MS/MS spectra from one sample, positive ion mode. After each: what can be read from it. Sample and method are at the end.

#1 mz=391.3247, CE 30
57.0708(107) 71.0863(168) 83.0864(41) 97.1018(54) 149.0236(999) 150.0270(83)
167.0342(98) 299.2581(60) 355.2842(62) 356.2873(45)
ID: Composition C21H44NO5+; not identified further. The selected precursor is its M+1 isotope peak. The spectrum may be mixed. RT = 9.4 min

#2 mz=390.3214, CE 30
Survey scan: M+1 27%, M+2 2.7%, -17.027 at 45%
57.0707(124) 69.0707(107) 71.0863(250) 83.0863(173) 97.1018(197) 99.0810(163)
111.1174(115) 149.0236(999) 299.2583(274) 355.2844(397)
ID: Losses from the precursor: H2O + NH3 to 355.2844, C3H9NO2 to 299.2583. Fragment formulas: 355.2844 C21H39O4+, 299.2583 C18H35O3+, 97.1018 C7H13+, 71.0863 C5H11+. C21H44NO5+; most likely C21H40O5 as [M+NH4]+. No structure assigned. (p = 0.99). RT = 9.5 min

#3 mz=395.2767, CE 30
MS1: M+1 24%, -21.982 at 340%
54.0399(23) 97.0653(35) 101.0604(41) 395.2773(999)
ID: Probably MG 18:1;O, C21H40O5, as [M+Na]+. This ion alone may not settle the call. (p = 0.85). RT = 9.5 min

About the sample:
Source given for the study: Reticulitermes speratus
Mass spectrometer: Q Exactive
Sample metadata: organism: Reticulitermes speratus; tissue: Queen food; isolate: QF_MT552
Accession: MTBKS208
